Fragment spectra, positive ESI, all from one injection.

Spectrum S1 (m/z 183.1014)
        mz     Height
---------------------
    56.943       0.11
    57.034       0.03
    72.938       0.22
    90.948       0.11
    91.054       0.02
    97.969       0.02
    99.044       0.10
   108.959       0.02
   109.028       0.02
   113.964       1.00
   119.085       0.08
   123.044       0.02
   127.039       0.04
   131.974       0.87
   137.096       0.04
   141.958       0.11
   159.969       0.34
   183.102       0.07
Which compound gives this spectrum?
Likely inorganic or metal-containing ion. Elutes at 104 s.

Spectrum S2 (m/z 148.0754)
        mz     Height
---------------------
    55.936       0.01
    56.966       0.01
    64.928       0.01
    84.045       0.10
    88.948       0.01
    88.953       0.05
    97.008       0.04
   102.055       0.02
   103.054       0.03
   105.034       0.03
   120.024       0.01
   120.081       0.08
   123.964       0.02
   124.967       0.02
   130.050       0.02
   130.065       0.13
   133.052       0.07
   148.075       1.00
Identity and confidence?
Ion C9H10NO+, likely [M+H]+ of C9H9NO; structure open. Elutes at 105 s.
Peaks:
- m/z 84.045 C4H6NO+ (loss of C5H4)
- m/z 103.054 C8H7+ (loss of CH3NO)
- m/z 105.034 C7H5O+ (loss of C2H5N)
- m/z 120.081 C8H10N+ (loss of CO)
- m/z 130.065 C9H8N+ (loss of H2O)
- m/z 133.052 C8H7NO+•
- m/z 148.075 precursor

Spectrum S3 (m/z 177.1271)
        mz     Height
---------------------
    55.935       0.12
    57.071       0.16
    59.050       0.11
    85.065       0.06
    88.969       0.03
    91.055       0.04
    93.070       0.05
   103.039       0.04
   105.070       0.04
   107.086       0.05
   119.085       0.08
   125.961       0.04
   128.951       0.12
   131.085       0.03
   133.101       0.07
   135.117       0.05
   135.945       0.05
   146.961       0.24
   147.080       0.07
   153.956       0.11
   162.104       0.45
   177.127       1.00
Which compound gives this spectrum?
The ion is C12H17O+. A better scan would help confirm this. Elutes at 106 s.
Peaks:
- m/z 57.071 C4H9+
- m/z 59.050 C3H7O+
- m/z 85.065 C5H9O+ (loss of C7H8)
- m/z 91.055 C7H7+ (loss of C5H10O)
- m/z 93.070 C7H9+ (loss of C5H8O)
- m/z 105.070 C8H9+ (loss of C4H8O)
- m/z 107.086 C8H11+ (loss of C4H6O)
- m/z 119.085 C9H11+ (loss of C3H6O)
- m/z 131.085 C10H11+ (loss of C2H6O)
- m/z 133.101 C10H13+ (loss of C2H4O)
- m/z 135.117 C10H15+ (loss of C2H2O)
- m/z 147.080 C10H11O+ (loss of C2H6)
- m/z 162.104 C11H14O+•
- m/z 177.127 precursor

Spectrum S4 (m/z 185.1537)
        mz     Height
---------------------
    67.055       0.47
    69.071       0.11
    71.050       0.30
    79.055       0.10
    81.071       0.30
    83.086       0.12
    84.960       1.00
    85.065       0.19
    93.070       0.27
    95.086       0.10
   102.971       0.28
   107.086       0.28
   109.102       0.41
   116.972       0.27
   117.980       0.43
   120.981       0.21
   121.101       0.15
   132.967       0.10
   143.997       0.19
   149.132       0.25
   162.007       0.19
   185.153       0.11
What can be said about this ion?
Ion C11H21O2+, likely [M+H]+ of C11H20O2; structure open. Elutes at 108 s.
Peaks:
- m/z 67.055 C5H7+
- m/z 69.071 C5H9+
- m/z 71.050 C4H7O+
- m/z 79.055 C6H7+
- m/z 81.071 C6H9+
- m/z 83.086 C6H11+
- m/z 85.065 C5H9O+
- m/z 93.070 C7H9+ (loss of C4H12O2)
- m/z 95.086 C7H11+ (loss of C4H10O2)
- m/z 107.086 C8H11+ (loss of C3H10O2)
- m/z 109.102 C8H13+ (loss of C3H8O2)
- m/z 121.101 C9H13+ (loss of C2H8O2)
- m/z 149.132 C11H17+ (loss of 2 H2O)
- m/z 185.153 precursor

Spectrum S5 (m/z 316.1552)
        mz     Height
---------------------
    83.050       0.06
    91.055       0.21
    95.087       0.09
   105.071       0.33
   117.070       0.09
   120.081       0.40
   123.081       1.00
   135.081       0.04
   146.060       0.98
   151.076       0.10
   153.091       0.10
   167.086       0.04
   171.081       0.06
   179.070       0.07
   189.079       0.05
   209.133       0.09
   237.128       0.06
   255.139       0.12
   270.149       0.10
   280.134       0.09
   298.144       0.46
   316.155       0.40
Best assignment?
Ion C18H22NO4+, likely [M+H]+ of C18H21NO4; structure open. Elutes at 110 s.
Peaks:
- m/z 83.050 C5H7O+
- m/z 91.055 C7H7+
- m/z 95.087 C7H11+
- m/z 105.071 C8H9+
- m/z 117.070 C9H9+
- m/z 120.081 C8H10N+
- m/z 123.081 C8H11O+
- m/z 135.081 C9H11O+
- m/z 146.060 C9H8NO+
- m/z 151.076 C9H11O2+
- m/z 153.091 C9H13O2+
- m/z 171.081 C12H11O+
- m/z 179.070 C10H11O3+
- m/z 209.133 C16H17+
- m/z 237.128 C17H17O+ (loss of CH5NO3)
- m/z 255.139 C17H19O2+ (loss of CH3NO2)
- m/z 270.149 C17H20NO2+ (loss of CH2O2)
- m/z 280.134 C18H18NO2+ (loss of 2 H2O)
- m/z 298.144 C18H20NO3+ (loss of H2O)
- m/z 316.155 precursor

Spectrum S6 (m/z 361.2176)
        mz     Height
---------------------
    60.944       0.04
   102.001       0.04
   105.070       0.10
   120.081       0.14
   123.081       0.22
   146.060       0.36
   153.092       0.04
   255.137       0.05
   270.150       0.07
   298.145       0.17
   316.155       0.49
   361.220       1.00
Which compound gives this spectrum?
Small ions: 123.081 C8H11O+, 120.081 C8H10N+, 105.070 C8H9+. Formula: undetermined. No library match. Elutes at 111 s.

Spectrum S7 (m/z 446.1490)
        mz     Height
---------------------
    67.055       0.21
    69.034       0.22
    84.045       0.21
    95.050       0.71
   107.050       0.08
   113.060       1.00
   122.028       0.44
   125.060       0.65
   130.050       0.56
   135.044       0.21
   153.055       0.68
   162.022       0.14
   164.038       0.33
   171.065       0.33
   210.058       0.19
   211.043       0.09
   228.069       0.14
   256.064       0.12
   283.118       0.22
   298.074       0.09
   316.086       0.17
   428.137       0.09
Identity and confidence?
Small ions: 153.055 C8H9O3+, 130.050 C5H8NO3+, 125.060 C7H9O2+, 113.060 C6H9O2+, 107.050 C7H7O+, 95.050 C6H7O+, 84.045 C4H6NO+. Formula: undetermined. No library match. Elutes at 113 s.

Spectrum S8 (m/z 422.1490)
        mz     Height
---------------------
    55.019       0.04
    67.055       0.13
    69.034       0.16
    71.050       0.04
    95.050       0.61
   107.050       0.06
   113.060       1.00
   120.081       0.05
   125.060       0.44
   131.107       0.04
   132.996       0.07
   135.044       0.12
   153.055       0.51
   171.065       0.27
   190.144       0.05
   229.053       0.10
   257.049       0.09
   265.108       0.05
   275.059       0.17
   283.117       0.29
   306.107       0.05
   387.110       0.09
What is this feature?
Small ions: 153.055 C8H9O3+, 125.060 C7H9O2+, 113.060 C6H9O2+, 107.050 C7H7O+, 95.050 C6H7O+, 67.055 C5H7+. Formula: undetermined. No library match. Elutes at 113 s.

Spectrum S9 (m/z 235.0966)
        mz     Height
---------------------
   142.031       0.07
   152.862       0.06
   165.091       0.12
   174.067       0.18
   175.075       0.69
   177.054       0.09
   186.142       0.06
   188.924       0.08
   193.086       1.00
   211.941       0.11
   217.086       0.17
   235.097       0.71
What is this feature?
Tentatively Coixinden B, COC1=CC(O)(C(C)=O)c2ccc(OC)cc21 (C13H14O4, [M+H]+). Elutes at 115 s.
Possible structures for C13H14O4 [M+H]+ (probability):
- 52% Coixinden B, COC1=CC(O)(C(C)=O)c2ccc(OC)cc21
- 4% 1-(2-hydroxy-8-methoxy-2-methylchromen-3-yl)ethanone, COc1cccc2c1OC(C)(O)C(C(C)=O)=C2
- 4% 1-(5,6-dimethoxy-3H-2-benzofuran-1-ylidene)propan-2-one, COc1cc2c(cc1OC)C(=CC(C)=O)OC2
- 40% something else
Peaks:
- m/z 165.091 C10H13O2+ (loss of C3H2O2)
- m/z 174.067 C11H10O2+•
- m/z 175.075 C11H11O2+ (loss of C2H4O2)
- m/z 177.054 C10H9O3+ (loss of C3H6O)
- m/z 193.086 C11H13O3+ (loss of C2H2O)
- m/z 217.086 C13H13O3+ (loss of H2O)
- m/z 235.097 precursor

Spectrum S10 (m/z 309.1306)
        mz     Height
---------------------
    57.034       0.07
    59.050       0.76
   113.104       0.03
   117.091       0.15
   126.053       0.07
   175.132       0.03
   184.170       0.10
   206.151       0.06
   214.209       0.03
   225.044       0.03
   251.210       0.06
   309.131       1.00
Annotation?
Ion C14H22NaO6+, likely [M+Na]+ of C14H22O6; structure open. Another ion of the same compound would help confirm this. Elutes at 118 s.
Peaks:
- m/z 57.034 C3H5O+
- m/z 59.050 C3H7O+
- m/z 117.091 C6H13O2+
- m/z 309.131 precursor

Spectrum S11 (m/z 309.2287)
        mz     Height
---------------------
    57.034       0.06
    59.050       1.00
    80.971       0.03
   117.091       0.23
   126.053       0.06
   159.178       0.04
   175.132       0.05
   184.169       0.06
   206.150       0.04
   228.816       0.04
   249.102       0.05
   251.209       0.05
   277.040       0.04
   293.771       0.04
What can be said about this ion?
Small ions: 117.091 C6H13O2+, 57.034 C3H5O+. Formula: undetermined. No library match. Elutes at 119 s.

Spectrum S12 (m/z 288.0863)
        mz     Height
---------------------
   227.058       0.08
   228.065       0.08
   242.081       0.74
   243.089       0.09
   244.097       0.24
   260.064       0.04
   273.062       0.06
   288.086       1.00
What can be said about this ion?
Ion C15H14NO5+, likely [M+H]+ of C15H13NO5; structure open. Elutes at 120 s.

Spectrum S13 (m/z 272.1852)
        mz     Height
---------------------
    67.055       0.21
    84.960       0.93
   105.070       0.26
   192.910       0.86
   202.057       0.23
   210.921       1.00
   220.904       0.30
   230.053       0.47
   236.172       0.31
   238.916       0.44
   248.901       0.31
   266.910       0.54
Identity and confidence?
Tentative composition C14H26NO4+. The call may need more than this one scan. Some main peaks are unassigned, so the spectrum may be mixed. Elutes at 121 s.

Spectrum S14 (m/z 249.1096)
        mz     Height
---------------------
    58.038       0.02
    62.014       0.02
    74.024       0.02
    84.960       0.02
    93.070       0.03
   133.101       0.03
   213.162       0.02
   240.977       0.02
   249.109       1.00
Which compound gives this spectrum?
Tentative composition C12H18NaO4+. Elutes at 121 s.

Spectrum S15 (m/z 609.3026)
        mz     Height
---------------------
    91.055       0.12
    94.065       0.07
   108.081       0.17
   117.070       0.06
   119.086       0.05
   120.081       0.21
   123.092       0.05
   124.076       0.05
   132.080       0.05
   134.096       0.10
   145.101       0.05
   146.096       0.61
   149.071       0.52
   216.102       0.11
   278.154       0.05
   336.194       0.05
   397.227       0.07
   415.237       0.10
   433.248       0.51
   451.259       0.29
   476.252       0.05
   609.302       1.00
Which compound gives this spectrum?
Small ions: 146.096 C10H12N+, 145.101 C11H13+, 134.096 C9H12N+, 123.092 C7H11N2+, 120.081 C8H10N+, 119.086 C9H11+, 117.070 C9H9+, 108.081 C7H10N+, 94.065 C6H8N+, 91.055 C7H7+. Formula: undetermined. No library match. Elutes at 121 s.

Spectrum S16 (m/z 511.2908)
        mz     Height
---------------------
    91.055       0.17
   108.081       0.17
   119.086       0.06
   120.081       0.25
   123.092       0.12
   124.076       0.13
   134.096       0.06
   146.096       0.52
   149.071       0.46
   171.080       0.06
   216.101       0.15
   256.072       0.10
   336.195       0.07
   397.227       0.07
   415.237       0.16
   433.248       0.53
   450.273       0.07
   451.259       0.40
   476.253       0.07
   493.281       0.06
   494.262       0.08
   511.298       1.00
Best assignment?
Neutral losses: H2O to 493.281. Candidate ion formulas, none certain: C28H39N4O5+, score 0.75. If right, neutral C28H38N4O5, [M+H]+. Assuming C28H39N4O5+: peaks explained: 493.281 C28H37N4O4+, 451.259 C27H35N2O4+, 433.248 C27H33N2O3+, 397.227 C27H29N2O+, 256.072 C13H10N3O3+, 171.080 C12H11O+, 149.071 C8H9N2O+, 146.096 C10H12N+, 134.096 C9H12N+, 124.076 C7H10NO+, 123.092 C7H11N2+, 120.081 C8H10N+, 119.086 C9H11+, 108.081 C7H10N+, 91.055 C7H7+. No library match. Elutes at 122 s.

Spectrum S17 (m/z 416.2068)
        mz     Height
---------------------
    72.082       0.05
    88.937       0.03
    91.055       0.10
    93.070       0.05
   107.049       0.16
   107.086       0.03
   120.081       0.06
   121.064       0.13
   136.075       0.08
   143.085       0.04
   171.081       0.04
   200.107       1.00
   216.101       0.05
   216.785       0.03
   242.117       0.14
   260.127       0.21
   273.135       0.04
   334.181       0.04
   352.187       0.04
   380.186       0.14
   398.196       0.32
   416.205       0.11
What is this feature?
Ion C23H30NO6+, likely [M+H]+ of C23H29NO6; structure open. Elutes at 128 s.
Peaks:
- m/z 72.082 C4H10N+
- m/z 91.055 C7H7+
- m/z 93.070 C7H9+
- m/z 107.049 C7H7O+
- m/z 120.081 C8H10N+
- m/z 121.064 C8H9O+
- m/z 136.075 C8H10NO+
- m/z 171.081 C12H11O+
- m/z 200.107 C13H14NO+
- m/z 216.101 C13H14NO2+
- m/z 242.117 C15H16NO2+
- m/z 380.186 C23H26NO4+ (loss of 2 H2O)
- m/z 398.196 C23H28NO5+ (loss of H2O)
- m/z 416.205 precursor

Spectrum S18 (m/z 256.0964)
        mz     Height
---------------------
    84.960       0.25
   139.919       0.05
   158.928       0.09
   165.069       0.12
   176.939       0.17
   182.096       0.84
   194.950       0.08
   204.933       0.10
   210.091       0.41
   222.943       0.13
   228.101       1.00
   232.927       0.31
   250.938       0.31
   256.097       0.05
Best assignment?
Tentative composition C15H14NO3+. Elutes at 128 s.
Peaks:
- m/z 165.069 C13H9+ (loss of C2H5NO3)
- m/z 182.096 C13H12N+ (loss of C2H2O3)
- m/z 210.091 C14H12NO+ (loss of CH2O2)
- m/z 228.101 C14H14NO2+ (loss of CO)
- m/z 256.097 precursor

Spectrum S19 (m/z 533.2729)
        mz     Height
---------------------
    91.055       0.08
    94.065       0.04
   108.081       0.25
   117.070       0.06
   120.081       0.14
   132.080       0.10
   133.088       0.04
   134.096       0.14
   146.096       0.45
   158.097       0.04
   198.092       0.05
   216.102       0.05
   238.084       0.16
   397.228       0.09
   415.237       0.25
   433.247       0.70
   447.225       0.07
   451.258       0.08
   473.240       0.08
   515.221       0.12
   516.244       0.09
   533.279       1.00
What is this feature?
Small ions: 158.097 C11H12N+, 146.096 C10H12N+, 134.096 C9H12N+, 120.081 C8H10N+, 117.070 C9H9+, 108.081 C7H10N+, 94.065 C6H8N+, 91.055 C7H7+. Formula: undetermined. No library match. Elutes at 130 s.

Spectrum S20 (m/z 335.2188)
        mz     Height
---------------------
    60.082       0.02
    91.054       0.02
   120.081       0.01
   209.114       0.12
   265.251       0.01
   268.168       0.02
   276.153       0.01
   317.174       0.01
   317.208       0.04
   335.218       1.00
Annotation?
Small ions: 120.081 C8H10N+, 91.054 C7H7+, 60.082 C3H10N+. Candidate ion formulas, none certain: C15H31N2O6+, score 0.09. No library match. Elutes at 131 s.

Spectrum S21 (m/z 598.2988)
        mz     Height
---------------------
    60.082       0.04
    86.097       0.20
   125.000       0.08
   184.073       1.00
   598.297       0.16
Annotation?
Small ions: 86.097 C5H12N+. Candidate ion formulas, none certain: C31H45NNaO9+, score 0.18. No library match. Elutes at 134 s.

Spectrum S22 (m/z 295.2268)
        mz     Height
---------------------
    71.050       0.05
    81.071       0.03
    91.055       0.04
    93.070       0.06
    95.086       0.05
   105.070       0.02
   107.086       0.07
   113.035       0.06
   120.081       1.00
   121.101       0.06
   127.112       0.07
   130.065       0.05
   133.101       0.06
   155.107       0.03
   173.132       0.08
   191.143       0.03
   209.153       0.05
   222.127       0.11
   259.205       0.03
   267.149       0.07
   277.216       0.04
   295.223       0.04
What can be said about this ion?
Small ions: 133.101 C10H13+, 127.112 C8H15O+, 121.101 C9H13+, 107.086 C8H11+, 93.070 C7H9+. Formula: undetermined. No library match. Elutes at 135 s.

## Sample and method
Species: Solanum tuberosum
Instrument: Orbitrap
Study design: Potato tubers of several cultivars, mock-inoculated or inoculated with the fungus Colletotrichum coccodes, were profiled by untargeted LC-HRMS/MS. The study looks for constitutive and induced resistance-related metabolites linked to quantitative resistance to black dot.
Extract: methanol with 1% acetic acid
Material: tuber skin (periderm)
Keywords: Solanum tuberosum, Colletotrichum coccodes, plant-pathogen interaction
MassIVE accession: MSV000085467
